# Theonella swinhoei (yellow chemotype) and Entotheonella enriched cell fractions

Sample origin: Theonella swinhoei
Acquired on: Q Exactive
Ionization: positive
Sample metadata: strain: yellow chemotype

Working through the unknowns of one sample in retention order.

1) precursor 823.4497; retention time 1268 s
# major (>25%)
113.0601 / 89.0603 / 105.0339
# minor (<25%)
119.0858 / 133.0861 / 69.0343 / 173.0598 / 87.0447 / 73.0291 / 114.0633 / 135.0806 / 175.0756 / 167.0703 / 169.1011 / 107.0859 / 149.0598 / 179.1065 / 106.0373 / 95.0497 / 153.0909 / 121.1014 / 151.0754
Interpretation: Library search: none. No confident formula. Fragments with one fitting formula: 89.0603 C4H9O2+, 87.0447 C4H7O2+, 73.0291 C3H5O2+. Commonly read as 89.0603 (polyethylene glycol unit), though other structures fit.

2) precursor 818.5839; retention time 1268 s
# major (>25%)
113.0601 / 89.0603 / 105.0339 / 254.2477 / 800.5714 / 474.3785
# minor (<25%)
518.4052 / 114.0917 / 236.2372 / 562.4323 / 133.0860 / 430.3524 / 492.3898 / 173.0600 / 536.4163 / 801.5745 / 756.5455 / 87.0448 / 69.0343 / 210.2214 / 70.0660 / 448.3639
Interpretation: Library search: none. No confident formula. Losses from the precursor: H2O to 800.5714. Fragments with one fitting formula: 89.0603 C4H9O2+, 87.0448 C4H7O2+, 70.0660 C4H8N+. Commonly read as 89.0603 (polyethylene glycol unit), though other structures fit.

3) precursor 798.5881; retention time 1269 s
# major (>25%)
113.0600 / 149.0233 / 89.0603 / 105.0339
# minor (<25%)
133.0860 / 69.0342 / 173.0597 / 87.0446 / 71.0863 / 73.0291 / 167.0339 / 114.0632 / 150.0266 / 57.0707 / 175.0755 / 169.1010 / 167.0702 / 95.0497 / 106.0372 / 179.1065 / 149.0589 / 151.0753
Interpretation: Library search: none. No confident formula. Fragments with one fitting formula: 89.0603 C4H9O2+, 87.0446 C4H7O2+, 73.0291 C3H5O2+, 71.0863 C5H11+, 57.0707 C4H9+. Commonly read as 89.0603 (polyethylene glycol unit), though other structures fit.

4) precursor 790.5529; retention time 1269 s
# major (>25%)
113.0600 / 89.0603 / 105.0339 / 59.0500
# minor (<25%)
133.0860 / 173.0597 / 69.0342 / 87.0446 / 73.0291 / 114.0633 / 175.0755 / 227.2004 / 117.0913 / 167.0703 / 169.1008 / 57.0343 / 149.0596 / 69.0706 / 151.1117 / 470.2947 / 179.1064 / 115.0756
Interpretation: Fragments: 113.0600 C6H9O2+, 89.0603 C4H9O2+. Tentative composition C38H80NO15+. Estimated probability 0.68.
Ranked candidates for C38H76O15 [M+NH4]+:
CCCCCCCCCCCC(=O)OCCOCCOCCOCCOCCOCCOCCOCCOCCOCCOCCOCCOCCO, p=0.41
not listed, p=0.59

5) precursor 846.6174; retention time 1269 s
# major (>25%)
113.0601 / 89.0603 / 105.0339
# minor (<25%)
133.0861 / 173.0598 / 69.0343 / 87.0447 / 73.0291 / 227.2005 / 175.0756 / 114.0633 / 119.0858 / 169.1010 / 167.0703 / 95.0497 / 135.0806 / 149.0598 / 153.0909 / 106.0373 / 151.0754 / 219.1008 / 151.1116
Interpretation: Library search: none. No confident formula. Fragments with one fitting formula: 89.0603 C4H9O2+, 87.0447 C4H7O2+, 73.0291 C3H5O2+. Commonly read as 89.0603 (polyethylene glycol unit), though other structures fit.

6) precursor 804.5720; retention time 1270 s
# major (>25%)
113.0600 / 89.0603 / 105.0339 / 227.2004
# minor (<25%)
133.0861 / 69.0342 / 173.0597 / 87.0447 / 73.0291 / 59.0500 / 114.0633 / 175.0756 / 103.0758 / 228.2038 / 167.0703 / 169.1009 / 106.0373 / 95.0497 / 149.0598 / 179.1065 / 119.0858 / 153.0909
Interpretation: Tentative composition C39H82NO15+. Estimated probability 0.55.
Ranked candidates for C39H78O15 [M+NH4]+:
CCCCCCCCCCCC(=O)OCCOCCOCCOCCOCCOCCOCCOCCOCCOCCOCCOCCOCCOC, p=0.27
not listed, p=0.73

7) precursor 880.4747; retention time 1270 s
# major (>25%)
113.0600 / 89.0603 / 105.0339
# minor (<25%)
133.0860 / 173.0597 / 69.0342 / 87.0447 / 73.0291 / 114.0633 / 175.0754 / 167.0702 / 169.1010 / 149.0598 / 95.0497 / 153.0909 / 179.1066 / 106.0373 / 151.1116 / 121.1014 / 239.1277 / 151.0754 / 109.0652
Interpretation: Main product ions: 113.0600 C6H9O2+, 89.0603 C4H9O2+. Tentative composition C45H70NO16+. Estimated probability 0.84.

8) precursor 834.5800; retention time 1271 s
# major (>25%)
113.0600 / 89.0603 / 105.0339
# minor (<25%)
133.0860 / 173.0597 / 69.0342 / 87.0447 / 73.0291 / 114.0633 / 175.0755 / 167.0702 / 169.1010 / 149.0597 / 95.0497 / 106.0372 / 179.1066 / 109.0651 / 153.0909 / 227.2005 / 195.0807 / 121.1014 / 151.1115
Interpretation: Fragment formulas: 113.0600 C6H9O2+, 89.0603 C4H9O2+. Tentative composition C40H84NO16+. Estimated probability 0.51.
Ranked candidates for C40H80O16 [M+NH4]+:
CCCCCCCCCCCC(=O)OCCOCCOCCOCCOCCOCCOCCOCCOCCOCCOCCOCCOCCOCCO, p=0.14
not listed, p=0.86

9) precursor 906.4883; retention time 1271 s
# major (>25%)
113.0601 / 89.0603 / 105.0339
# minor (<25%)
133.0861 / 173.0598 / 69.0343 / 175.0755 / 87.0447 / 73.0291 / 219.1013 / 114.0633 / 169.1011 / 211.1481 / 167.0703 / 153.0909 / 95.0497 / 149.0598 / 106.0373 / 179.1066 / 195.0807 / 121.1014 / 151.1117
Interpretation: Main product ions: 113.0601 C6H9O2+, 105.0339 C7H5O+, 89.0603 C4H9O2+, 69.0343 C4H5O+. Tentative composition C47H72NO16+. Estimated probability 0.54.

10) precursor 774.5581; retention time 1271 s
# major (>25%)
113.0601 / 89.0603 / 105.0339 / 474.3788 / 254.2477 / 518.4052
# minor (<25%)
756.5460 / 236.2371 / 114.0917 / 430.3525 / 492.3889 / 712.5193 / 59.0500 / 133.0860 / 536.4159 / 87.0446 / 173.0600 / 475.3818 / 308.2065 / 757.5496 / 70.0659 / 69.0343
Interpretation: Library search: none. No confident formula. Losses from the precursor: H2O to 756.5460. Fragments with one fitting formula: 89.0603 C4H9O2+, 87.0446 C4H7O2+, 70.0659 C4H8N+, 59.0500 C3H7O+. Commonly read as 89.0603 (polyethylene glycol unit), though other structures fit.

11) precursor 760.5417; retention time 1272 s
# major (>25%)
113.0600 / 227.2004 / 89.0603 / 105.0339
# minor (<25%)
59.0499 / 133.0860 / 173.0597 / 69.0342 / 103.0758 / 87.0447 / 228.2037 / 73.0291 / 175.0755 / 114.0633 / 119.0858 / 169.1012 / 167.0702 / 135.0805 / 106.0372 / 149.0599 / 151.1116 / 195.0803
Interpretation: Likely formula C37H74O14 ([M+NH4]+, ion C37H78NO14+). Estimated probability 0.83.
Ranked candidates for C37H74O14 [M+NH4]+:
CCCCCCCCCCCC(=O)OCCOCCOCCOCCOCCOCCOCCOCCOCCOCCOCCOCCOC, p=0.47
not listed, p=0.53

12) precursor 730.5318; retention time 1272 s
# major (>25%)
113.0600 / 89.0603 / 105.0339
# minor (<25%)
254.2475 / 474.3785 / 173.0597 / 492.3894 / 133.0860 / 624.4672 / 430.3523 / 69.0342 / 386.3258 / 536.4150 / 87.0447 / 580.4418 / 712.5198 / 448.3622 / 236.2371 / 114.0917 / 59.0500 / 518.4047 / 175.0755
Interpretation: Peaks explained: 624.4672 C32H66NO10+, 492.3894 C26H54NO7+, 254.2475 C16H32NO+, 113.0600 C6H9O2+, 105.0339 C7H5O+, 89.0603 C4H9O2+. Tentative composition C36H76NO13+. Estimated probability 0.51.
Ranked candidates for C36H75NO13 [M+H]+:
CCCCCCCCCCC(O)CN(CCOCCOCCOCCOCCOCCO)CCOCCOCCOCCOCCOCCO (in silico), p=0.10
not listed, p=0.90

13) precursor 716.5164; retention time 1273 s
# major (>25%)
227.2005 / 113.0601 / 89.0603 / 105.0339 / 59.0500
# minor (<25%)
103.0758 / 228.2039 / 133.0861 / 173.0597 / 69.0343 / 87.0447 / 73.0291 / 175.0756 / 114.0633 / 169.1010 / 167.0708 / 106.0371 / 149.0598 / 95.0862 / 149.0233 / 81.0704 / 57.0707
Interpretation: Fragments: 227.2005 C14H27O2+, 113.0601 C6H9O2+, 105.0339 C7H5O+, 103.0758 C5H11O2+, 89.0603 C4H9O2+, 59.0500 C3H7O+. Tentative composition C35H74NO13+. Estimated probability 0.69.
Ranked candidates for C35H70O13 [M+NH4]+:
CCCCCCCCCCCC(=O)OCCOCCOCCOCCOCCOCCOCCOCCOCCOCCOCCOC, p=0.60
not listed, p=0.40

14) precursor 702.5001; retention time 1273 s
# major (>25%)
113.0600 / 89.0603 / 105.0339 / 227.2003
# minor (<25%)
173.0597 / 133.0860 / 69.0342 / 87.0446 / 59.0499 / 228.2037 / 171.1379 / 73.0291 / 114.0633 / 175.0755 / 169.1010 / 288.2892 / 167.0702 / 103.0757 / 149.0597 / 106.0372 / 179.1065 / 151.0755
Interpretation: Fragment formulas: 113.0600 C6H9O2+, 105.0339 C7H5O+, 89.0603 C4H9O2+. [M+NH4]+ of C34H68O13; probably CCCCCCCCCCCC(=O)OCCOCCOCCOCCOCCOCCOCCOCCOCCOCCOCCO or a near isomer. Estimated probability 0.71.
Ranked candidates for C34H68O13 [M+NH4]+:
CCCCCCCCCCCC(=O)OCCOCCOCCOCCOCCOCCOCCOCCOCCOCCOCCO, p=0.71
not listed, p=0.29

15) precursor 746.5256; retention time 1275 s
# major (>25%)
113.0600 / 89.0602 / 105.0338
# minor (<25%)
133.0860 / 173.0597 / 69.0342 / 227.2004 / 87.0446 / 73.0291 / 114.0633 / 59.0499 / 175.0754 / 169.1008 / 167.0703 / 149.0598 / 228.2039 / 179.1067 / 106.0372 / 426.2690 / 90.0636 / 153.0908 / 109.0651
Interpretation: Peaks explained: 113.0600 C6H9O2+, 105.0338 C7H5O+, 89.0602 C4H9O2+. Tentative composition C36H76NO14+. Estimated probability 0.69.
Ranked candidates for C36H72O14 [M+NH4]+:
CCCCCCCCCCCC(=O)OCCOCCOCCOCCOCCOCCOCCOCCOCCOCCOCCOCCO, p=0.34
not listed, p=0.66
